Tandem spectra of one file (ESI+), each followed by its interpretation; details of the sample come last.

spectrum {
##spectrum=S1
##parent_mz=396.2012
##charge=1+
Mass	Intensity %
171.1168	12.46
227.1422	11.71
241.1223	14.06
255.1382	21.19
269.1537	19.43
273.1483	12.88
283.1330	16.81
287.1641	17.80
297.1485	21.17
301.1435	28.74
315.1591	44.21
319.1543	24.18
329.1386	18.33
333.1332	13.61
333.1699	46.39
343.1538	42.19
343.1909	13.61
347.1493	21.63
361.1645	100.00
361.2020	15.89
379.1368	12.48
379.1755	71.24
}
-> Ion C20H30NO7+, likely [M+NH4]+ of C20H26O7; structure open. (p = 0.97). Elutes at 419 s.
Annotated peaks: 379.1755: C20H27O7+ loss of NH3; 347.1493: C19H23O6+ loss of CH7NO; 333.1699: C19H25O5+ loss of CH5NO2; 329.1386: C19H21O5+ loss of CH9NO2; 319.1543: C18H23O5+ loss of C2H7NO2; 301.1435: C18H21O4+ loss of C2H9NO3; 297.1485: C19H21O3+ loss of CH9NO4; 287.1641: C18H23O3+ loss of C2H7NO4; 283.1330: C18H19O3+ loss of C2H11NO4; 269.1537: C18H21O2+ loss of C2H9NO5; 255.1382: C17H19O2+ loss of C3H11NO5; 171.1168: C13H15+

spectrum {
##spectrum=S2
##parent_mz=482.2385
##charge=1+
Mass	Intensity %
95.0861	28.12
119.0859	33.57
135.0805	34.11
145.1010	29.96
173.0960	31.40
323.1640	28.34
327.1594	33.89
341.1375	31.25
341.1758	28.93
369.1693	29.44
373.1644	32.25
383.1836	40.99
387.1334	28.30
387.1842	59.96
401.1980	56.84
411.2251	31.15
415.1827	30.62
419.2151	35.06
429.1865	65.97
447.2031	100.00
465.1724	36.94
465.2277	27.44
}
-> Ion C24H36NO9+, likely [M+NH4]+ of C24H32O9; structure open. Elutes at 421 s.

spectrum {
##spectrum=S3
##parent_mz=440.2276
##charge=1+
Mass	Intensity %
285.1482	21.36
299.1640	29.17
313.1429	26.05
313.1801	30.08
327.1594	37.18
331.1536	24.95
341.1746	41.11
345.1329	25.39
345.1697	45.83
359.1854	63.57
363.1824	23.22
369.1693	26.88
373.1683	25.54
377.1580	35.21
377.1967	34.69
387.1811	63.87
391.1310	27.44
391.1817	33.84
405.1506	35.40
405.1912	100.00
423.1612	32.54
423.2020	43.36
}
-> Ion C22H34NO8+, likely [M+NH4]+ of C22H30O8; structure open. Elutes at 421 s.

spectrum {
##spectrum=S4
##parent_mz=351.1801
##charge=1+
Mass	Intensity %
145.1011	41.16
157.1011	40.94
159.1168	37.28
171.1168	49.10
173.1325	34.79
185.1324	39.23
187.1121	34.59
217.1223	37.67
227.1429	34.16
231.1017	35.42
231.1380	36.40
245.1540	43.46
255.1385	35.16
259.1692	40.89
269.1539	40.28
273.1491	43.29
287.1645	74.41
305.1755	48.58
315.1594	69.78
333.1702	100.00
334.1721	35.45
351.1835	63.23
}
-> Precursor loses H2O to 333.1702, 2 H2O to 315.1594, CH2O2 + H2O to 287.1645, C6H12O6 to 171.1168. Tentative formulas, best first: C19H27O6+ (score 0.92, explains 53%). Top candidate: [M+H]+ of C19H26O6. Assuming C19H27O6+: assigned ions: 333.1702 C19H25O5+, 315.1594 C19H23O4+, 305.1755 C18H25O4+, 287.1645 C18H23O3+, 273.1491 C17H21O3+, 269.1539 C18H21O2+, 259.1692 C17H23O2+, 255.1385 C17H19O2+, 245.1540 C16H21O2+, 231.1380 C15H19O2+, 231.1017 C14H15O3+, 227.1429 C16H19O+, 217.1223 C14H17O2+, 187.1121 C13H15O+, 185.1324 C14H17+, 173.1325 C13H17+, 171.1168 C13H15+, 159.1168 C12H15+, 157.1011 C12H13+, 145.1011 C11H13+. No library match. Elutes at 422 s.

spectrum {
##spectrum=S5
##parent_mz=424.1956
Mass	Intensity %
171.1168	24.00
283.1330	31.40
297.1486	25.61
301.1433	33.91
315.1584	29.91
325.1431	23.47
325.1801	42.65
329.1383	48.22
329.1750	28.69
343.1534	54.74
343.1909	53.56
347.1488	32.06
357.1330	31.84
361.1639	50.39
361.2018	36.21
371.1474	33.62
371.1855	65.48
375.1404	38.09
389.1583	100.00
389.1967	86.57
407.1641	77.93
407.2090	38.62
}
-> Tentative composition C21H30NO8+. Another ion of the same compound would help confirm this. Elutes at 422 s.

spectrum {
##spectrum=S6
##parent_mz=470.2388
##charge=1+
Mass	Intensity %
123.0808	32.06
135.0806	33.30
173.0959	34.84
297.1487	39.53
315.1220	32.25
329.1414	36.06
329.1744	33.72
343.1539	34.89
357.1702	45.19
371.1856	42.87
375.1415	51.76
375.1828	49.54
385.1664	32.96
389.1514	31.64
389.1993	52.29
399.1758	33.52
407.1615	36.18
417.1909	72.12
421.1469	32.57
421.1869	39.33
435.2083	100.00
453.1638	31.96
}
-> Ion C23H36NO9+, likely [M+NH4]+ of C23H32O9; structure open. Elutes at 422 s.

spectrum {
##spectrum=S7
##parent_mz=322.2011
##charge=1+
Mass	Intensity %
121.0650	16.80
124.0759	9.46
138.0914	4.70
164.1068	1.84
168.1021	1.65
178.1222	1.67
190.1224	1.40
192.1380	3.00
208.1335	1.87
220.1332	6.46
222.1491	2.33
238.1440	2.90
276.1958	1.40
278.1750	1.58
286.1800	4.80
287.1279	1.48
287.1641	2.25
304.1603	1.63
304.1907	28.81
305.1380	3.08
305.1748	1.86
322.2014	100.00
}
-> The ion is C18H28NO4+. (p = 1.00). Elutes at 423 s.
Annotated peaks: 322.2014: precursor; 305.1748: C18H25O4+ loss of NH3; 278.1750: C16H24NO3+ loss of C2H4O; 276.1958: C17H26NO2+ loss of CH2O2; 238.1440: C13H20NO3+ loss of C5H8O; 222.1491: C13H20NO2+ loss of C5H8O2; 220.1332: C13H18NO2+ loss of C5H10O2; 208.1335: C12H18NO2+ loss of C6H10O2; 192.1380: C12H18NO+ loss of C6H10O3; 190.1224: C12H16NO+ loss of C6H12O3; 178.1222: C11H16NO+ loss of C7H12O3; 168.1021: C9H14NO2+ loss of C9H14O2; 164.1068: C10H14NO+ loss of C8H14O3; 138.0914: C8H12NO+ loss of C10H16O3; 124.0759: C7H10NO+ loss of C11H18O3; 121.0650: C8H9O+

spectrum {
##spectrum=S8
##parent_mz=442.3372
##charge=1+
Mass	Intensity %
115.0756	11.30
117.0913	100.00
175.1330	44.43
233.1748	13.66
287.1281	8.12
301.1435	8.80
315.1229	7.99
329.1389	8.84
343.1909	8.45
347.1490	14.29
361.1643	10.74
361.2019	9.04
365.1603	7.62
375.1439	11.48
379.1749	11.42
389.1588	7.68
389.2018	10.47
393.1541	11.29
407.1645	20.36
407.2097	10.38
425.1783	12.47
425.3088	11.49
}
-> Likely PPG (7), CC(O)COC(C)COC(C)COC(C)COC(C)COC(C)COC(C)CO or a close isomer (C21H44O8, [M+NH4]+). Class: Organooxygen compounds. (p = 0.76). Elutes at 423 s.
Ranked candidates for C21H44O8 [M+NH4]+: PPG (7), CC(O)COC(C)COC(C)COC(C)COC(C)COC(C)COC(C)CO (0.16); not listed (0.84)
Annotated peaks: 233.1748: C12H25O4+; 175.1330: C9H19O3+; 117.0913: C6H13O2+; 115.0756: C6H11O2+

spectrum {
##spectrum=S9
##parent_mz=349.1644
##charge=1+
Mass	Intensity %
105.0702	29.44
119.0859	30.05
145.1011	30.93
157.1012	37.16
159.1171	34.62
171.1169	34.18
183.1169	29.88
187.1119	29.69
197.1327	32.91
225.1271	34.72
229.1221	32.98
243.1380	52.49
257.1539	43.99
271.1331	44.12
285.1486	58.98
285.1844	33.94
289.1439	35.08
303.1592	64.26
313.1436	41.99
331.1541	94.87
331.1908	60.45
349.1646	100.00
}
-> Ion C19H25O6+, likely [M+H]+ of C19H24O6; structure open. (p = 0.87). Elutes at 424 s.
Annotated peaks: 349.1646: precursor; 313.1436: C19H21O4+ loss of 2 H2O; 303.1592: C18H23O4+ loss of CH2O2; 289.1439: C17H21O4+ loss of C2H4O2; 285.1486: C18H21O3+ loss of CH2O2 + H2O; 271.1331: C17H19O3+ loss of C2H6O3; 257.1539: C17H21O2+ loss of C2H4O4; 243.1380: C16H19O2+ loss of C3H6O4; 229.1221: C15H17O2+ loss of C4H8O4; 197.1327: C15H17+ loss of C4H8O6; 187.1119: C13H15O+ loss of C6H10O5; 183.1169: C14H15+ loss of C5H10O6; 171.1169: C13H15+ loss of C6H10O6; 159.1171: C12H15+ loss of C7H10O6; 157.1012: C12H13+ loss of C7H12O6; 145.1011: C11H13+; 119.0859: C9H11+; 105.0702: C8H9+

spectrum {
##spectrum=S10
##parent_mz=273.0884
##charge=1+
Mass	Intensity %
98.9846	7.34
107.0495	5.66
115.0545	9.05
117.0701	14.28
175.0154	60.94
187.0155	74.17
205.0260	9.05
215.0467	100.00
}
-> Tentative composition C12H18O5P+. (p = 0.78). Elutes at 425 s.
Annotated peaks: 215.0467: C9H12O4P+ loss of C3H6O; 205.0260: C7H10O5P+ loss of C5H8; 187.0155: C7H8O4P+ loss of C5H10O; 175.0154: C6H8O4P+ loss of C6H10O; 117.0701: C9H9+ loss of C3H9O5P; 115.0545: C9H7+ loss of C3H11O5P; 107.0495: C7H7O+ loss of C5H11O4P; 98.9846: H4O4P+ loss of C12H14O

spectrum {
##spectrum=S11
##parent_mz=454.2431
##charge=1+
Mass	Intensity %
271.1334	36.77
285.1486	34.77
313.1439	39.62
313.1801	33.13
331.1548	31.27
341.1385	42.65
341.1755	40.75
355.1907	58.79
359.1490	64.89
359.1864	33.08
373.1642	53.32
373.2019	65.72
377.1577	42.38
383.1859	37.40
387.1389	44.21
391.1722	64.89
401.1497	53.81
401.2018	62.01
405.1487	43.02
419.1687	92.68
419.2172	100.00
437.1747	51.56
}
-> The ion is C23H36NO8+. This scan alone may not settle the call. Elutes at 425 s.

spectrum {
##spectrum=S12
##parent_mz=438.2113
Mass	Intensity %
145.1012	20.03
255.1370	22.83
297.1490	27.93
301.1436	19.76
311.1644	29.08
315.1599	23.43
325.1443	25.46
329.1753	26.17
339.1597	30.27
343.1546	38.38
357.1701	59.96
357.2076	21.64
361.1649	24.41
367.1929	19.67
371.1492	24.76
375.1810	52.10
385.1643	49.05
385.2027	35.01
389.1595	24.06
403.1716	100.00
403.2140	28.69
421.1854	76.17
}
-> Ion C22H32NO8+, likely [M+NH4]+ of C22H28O8; structure open. (p = 0.97). Elutes at 425 s.
Annotated peaks: 375.1810: C21H27O6+ loss of CH5NO2; 371.1492: C21H23O6+ loss of CH9NO2; 361.1649: C20H25O6+ loss of C2H7NO2; 357.1701: C21H25O5+ loss of CH7NO3; 343.1546: C20H23O5+ loss of C2H9NO3; 339.1597: C21H23O4+ loss of CH9NO4; 329.1753: C20H25O4+ loss of C2H7NO4; 325.1443: C20H21O4+ loss of C2H11NO4; 315.1599: C19H23O4+ loss of C3H9NO4; 311.1644: C20H23O3+ loss of C2H9NO5; 301.1436: C18H21O4+ loss of C4H11NO4; 297.1490: C19H21O3+ loss of C3H11NO5; 145.1012: C11H13+

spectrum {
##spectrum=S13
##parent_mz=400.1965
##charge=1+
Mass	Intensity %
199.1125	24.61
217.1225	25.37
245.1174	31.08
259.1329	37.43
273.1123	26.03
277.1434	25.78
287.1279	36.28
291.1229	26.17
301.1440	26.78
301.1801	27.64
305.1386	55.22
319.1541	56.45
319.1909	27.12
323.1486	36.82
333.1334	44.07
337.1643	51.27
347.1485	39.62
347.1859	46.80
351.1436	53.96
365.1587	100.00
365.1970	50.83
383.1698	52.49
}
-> Ion C19H30NO8+, likely [M+NH4]+ of C19H26O8; structure open. Elutes at 426 s.

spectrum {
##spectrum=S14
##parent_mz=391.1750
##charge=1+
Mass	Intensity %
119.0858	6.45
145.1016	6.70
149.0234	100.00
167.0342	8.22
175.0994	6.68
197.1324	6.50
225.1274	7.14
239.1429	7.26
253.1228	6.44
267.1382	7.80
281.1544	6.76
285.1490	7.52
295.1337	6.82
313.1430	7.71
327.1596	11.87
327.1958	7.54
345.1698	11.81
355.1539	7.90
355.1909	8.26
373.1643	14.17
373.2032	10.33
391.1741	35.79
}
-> Ion C21H27O7+, likely [M+H]+ of C21H26O7; structure open. (p = 0.80). Elutes at 428 s.
Annotated peaks: 391.1741: precursor; 345.1698: C20H25O5+ loss of CH2O2; 327.1596: C20H23O4+ loss of CH2O2 + H2O; 295.1337: C19H19O3+ loss of C2H8O4; 285.1490: C18H21O3+ loss of C3H6O4; 281.1544: C19H21O2+ loss of C2H6O5; 267.1382: C18H19O2+ loss of C3H8O5; 253.1228: C17H17O2+ loss of C4H10O5; 239.1429: C17H19O+ loss of C4H8O6; 225.1274: C16H17O+ loss of C5H10O6; 197.1324: C15H17+ loss of C6H10O7; 167.0342: C8H7O4+; 149.0234: C8H5O3+; 145.1016: C11H13+; 119.0858: C9H11+

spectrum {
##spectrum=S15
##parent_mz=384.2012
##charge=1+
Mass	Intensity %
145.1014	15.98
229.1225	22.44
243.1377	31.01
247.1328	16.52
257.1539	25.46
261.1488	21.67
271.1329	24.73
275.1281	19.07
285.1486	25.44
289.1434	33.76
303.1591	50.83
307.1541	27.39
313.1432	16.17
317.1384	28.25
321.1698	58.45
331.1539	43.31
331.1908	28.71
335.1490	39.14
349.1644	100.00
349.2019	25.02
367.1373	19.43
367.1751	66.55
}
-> Ion C19H30NO7+, likely [M+NH4]+ of C19H26O7; structure open. (p = 0.97). Elutes at 429 s.
Annotated peaks: 321.1698: C18H25O5+ loss of CH5NO2; 317.1384: C18H21O5+ loss of CH9NO2; 307.1541: C17H23O5+ loss of C2H7NO2; 303.1591: C18H23O4+ loss of CH7NO3; 289.1434: C17H21O4+ loss of C2H9NO3; 285.1486: C18H21O3+ loss of CH9NO4; 275.1281: C16H19O4+ loss of C3H11NO3; 271.1329: C17H19O3+ loss of C2H11NO4; 261.1488: C16H21O3+ loss of C3H9NO4; 257.1539: C17H21O2+ loss of C2H9NO5; 247.1328: C15H19O3+ loss of C4H11NO4; 145.1014: C11H13+

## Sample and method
Source given for the study: environmental samples
Acquired on: Q Exactive
Preparation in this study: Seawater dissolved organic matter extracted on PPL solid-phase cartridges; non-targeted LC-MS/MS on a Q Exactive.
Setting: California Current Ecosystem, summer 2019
Extract: PPL solid-phase extraction
Material: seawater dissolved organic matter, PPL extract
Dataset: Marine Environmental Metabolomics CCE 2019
